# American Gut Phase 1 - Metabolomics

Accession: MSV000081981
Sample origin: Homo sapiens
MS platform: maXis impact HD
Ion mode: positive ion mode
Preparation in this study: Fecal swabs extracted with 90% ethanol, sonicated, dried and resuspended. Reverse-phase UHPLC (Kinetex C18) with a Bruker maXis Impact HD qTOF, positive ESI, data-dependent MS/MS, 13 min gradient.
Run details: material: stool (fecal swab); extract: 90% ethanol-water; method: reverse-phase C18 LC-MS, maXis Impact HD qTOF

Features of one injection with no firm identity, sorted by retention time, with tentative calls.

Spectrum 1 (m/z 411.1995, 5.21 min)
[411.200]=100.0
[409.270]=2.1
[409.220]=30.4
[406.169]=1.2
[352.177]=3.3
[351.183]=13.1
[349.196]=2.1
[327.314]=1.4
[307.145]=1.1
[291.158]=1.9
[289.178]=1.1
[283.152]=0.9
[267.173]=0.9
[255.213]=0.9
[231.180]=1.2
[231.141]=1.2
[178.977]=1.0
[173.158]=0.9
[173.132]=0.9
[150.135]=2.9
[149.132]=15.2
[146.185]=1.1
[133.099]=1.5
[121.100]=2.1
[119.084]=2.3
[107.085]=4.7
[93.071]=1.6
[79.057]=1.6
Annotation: Ion formula C19H32NaO8+; adduct and structure open. This scan alone may not settle the call.

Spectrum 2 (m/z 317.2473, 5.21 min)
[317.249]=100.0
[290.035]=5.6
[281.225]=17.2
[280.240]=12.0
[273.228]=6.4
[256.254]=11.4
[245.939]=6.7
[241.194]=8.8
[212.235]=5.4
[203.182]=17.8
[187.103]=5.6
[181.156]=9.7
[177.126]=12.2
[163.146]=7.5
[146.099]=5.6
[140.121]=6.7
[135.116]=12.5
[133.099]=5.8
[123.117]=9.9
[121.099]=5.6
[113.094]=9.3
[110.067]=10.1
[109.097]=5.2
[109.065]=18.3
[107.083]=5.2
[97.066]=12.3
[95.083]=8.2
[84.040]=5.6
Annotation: Neutral losses: 2 H2O to 281.225. Small ions: 135.116 C10H15+.

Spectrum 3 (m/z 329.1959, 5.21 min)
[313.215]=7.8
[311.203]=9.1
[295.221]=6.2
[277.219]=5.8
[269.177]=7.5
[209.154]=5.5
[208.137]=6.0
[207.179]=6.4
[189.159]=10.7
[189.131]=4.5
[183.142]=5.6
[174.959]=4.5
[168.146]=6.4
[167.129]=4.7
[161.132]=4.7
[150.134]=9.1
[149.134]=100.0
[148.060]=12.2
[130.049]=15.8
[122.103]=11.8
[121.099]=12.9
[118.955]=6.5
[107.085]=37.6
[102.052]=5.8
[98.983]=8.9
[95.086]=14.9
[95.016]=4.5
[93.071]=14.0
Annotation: Ion formula C17H29O6+; adduct and structure open. This scan alone may not settle the call.

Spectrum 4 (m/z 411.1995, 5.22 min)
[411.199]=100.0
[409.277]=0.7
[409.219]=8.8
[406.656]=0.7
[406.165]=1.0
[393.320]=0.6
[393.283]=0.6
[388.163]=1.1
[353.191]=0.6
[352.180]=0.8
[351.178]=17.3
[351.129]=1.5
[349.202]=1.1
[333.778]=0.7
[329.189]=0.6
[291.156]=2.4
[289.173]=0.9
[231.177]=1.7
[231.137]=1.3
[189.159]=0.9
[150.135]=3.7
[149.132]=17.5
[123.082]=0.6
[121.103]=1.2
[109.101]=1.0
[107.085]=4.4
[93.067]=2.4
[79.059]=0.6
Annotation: Neutral losses: C2H4O2 to 351.178. Ion formula C19H32NaO8+; adduct and structure open. This scan alone may not settle the call.

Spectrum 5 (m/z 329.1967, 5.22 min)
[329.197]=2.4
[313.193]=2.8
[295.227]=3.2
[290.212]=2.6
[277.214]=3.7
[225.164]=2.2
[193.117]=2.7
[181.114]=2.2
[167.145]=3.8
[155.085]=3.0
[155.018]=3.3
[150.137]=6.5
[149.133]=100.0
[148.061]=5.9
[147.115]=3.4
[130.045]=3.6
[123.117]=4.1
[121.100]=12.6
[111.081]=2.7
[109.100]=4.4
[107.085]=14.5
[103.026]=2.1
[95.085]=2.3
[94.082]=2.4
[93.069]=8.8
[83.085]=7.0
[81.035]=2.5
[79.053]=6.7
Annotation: Neutral losses: C6H12O6 to 149.133. Likely formula C17H28O6 ([M+H]+, ion C17H29O6+). Likely class: Carboxylic acids and derivatives. Confidence 0.85.

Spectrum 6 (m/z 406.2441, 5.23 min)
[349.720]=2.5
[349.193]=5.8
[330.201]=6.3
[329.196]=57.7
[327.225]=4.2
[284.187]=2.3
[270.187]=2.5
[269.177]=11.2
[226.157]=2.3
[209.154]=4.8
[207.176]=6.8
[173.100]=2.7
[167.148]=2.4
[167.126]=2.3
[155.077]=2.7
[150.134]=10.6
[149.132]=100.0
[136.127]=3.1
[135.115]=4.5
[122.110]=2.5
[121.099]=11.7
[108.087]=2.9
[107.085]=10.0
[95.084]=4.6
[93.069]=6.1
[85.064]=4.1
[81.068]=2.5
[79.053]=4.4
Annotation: Best ion formula, uncertain: C19H36NO8+. This scan alone may not settle the call. Confidence 0.83.

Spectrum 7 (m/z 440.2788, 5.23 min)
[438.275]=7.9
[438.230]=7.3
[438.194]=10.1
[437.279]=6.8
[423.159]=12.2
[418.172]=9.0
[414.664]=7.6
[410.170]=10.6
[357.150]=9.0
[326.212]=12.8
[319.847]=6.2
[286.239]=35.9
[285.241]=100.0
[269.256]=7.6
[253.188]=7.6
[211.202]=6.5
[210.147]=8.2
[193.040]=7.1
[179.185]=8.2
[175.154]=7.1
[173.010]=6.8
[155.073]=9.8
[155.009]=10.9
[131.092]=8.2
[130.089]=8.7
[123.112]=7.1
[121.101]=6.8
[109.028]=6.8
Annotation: Small ions: 121.101 C9H13+, 109.028 C6H5O2+.

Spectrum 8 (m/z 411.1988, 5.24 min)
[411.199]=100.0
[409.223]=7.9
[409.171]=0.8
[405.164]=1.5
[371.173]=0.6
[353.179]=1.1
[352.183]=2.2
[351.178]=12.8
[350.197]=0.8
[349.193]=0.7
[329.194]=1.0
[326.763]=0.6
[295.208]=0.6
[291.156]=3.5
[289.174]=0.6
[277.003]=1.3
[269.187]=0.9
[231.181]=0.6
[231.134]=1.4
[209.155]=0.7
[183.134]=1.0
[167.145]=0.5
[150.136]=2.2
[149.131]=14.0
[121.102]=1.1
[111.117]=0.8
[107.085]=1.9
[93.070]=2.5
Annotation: Likely formula C19H32O8 ([M+Na]+, ion C19H32NaO8+).

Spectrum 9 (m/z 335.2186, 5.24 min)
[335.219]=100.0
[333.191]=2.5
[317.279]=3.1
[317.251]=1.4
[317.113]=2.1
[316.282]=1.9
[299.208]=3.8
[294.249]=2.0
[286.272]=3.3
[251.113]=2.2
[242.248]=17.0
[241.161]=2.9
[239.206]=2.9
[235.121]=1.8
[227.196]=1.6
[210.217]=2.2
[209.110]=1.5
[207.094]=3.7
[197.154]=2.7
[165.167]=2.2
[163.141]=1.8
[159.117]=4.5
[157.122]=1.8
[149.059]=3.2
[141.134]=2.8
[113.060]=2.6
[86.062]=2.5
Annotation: Best ion formula, uncertain: C18H32NaO4+. This scan alone may not settle the call.

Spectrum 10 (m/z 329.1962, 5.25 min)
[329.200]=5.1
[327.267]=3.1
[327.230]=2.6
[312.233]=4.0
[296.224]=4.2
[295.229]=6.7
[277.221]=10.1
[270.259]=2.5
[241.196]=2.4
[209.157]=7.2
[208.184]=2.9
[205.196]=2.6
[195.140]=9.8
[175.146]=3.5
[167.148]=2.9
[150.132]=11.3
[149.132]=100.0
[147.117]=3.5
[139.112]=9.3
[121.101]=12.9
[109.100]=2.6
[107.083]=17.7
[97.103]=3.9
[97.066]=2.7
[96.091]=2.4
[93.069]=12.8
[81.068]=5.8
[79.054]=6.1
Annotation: Neutral losses: C6H12O6 to 149.132. Ion formula C17H29O6+; adduct and structure open. This scan alone may not settle the call. Confidence 0.91.

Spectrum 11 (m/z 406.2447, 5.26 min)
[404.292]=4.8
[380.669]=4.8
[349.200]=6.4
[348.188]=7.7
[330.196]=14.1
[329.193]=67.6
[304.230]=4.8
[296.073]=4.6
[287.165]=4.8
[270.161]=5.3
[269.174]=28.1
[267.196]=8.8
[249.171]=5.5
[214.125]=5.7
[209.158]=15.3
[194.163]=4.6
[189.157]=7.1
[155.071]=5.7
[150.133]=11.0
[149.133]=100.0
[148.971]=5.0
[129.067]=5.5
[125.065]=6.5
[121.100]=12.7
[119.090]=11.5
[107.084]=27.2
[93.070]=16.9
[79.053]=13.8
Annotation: Best ion formula, uncertain: C19H36NO8+. This scan alone may not settle the call. Confidence 0.86.
Candidates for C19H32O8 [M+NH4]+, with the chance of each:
- 0.06 icariside B5, CC1=CC(=O)CC(C)(C)C1(O)CCC(C)OC1OC(CO)C(O)C(O)C1O
- 0.04 Rehmaionoside C, CC(=O)C=CC1(O)C(C)(C)CCCC1(C)OC1OC(CO)C(O)C(O)C1O
- 0.90 something else

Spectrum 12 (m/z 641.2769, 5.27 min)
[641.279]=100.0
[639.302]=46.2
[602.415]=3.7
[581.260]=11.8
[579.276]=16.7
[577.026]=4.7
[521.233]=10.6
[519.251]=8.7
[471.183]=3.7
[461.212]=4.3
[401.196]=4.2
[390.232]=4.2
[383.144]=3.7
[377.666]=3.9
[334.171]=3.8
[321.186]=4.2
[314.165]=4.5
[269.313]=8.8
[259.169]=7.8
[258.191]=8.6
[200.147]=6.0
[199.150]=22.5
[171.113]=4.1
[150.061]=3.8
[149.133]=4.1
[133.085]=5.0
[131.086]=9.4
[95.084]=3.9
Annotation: Best ion formula, uncertain: C29H46NaO14+. This scan alone may not settle the call.

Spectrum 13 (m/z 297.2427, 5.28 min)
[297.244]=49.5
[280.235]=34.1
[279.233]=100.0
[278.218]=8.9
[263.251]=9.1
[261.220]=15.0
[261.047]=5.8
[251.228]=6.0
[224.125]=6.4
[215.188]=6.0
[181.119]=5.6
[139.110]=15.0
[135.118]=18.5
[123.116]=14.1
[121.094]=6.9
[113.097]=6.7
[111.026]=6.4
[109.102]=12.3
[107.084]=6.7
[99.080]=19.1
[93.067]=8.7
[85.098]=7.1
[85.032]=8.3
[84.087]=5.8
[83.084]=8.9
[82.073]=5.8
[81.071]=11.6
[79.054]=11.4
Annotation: Neutral losses: 2 H2O to 261.220. Ion formula C18H33O3+; adduct and structure open.

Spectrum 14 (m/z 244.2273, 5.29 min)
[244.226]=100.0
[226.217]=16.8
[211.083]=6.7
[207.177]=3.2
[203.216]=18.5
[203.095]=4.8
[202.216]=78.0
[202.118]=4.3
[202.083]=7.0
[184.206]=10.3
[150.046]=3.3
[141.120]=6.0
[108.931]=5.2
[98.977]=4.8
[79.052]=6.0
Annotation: Neutral losses: H2O to 226.217, C2H2O to 202.216, C2H4O2 to 184.206. Likely formula C14H29NO2 ([M+H]+, ion C14H30NO2+). This scan alone may not settle the call. Confidence 0.71.

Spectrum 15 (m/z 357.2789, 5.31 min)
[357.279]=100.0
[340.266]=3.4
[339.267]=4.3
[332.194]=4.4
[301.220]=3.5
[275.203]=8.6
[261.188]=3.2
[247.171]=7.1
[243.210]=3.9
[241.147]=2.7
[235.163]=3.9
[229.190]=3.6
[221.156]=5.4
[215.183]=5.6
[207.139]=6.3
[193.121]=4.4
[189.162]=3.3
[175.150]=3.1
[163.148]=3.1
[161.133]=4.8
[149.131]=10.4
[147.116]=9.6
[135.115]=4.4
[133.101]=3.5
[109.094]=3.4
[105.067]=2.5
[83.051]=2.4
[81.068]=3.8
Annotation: Neutral losses: H2O to 339.267. Ion formula C24H37O2+; adduct and structure open.

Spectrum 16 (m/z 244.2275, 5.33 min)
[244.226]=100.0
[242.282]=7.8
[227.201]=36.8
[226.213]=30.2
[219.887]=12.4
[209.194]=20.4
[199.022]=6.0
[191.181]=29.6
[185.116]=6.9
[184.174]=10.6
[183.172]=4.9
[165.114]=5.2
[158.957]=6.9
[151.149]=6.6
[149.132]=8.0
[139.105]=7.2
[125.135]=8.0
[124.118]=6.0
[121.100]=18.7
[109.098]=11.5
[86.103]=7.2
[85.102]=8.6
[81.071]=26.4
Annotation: Neutral losses: NH3 to 227.201. Ion formula C14H30NO2+; adduct and structure open. This scan alone may not settle the call.

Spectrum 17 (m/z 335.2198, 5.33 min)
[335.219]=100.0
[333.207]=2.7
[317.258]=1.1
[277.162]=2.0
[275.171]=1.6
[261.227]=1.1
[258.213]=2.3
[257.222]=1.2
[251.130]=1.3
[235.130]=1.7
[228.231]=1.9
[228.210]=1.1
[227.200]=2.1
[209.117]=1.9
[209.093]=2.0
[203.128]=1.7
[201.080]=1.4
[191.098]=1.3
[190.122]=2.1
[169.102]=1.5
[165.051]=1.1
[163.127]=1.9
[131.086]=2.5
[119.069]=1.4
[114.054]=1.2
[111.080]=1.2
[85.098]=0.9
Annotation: Best ion formula, uncertain: C18H32NaO4+. This scan alone may not settle the call.

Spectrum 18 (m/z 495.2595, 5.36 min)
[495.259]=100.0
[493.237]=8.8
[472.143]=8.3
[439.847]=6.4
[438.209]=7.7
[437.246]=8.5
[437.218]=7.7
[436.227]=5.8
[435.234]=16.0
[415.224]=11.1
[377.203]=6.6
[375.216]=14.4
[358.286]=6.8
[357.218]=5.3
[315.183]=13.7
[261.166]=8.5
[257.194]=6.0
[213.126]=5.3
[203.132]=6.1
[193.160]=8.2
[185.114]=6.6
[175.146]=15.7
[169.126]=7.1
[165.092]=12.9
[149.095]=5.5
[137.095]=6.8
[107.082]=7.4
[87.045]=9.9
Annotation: Best ion formula, uncertain: C26H39O9+. This scan alone may not settle the call.

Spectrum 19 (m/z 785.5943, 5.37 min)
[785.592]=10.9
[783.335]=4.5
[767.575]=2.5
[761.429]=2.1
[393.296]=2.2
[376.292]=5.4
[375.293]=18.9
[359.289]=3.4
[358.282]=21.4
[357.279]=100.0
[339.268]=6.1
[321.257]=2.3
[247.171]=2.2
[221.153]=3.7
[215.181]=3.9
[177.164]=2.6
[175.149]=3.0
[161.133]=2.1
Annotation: Ion formula C48H81O8+; adduct and structure open. This scan alone may not settle the call.
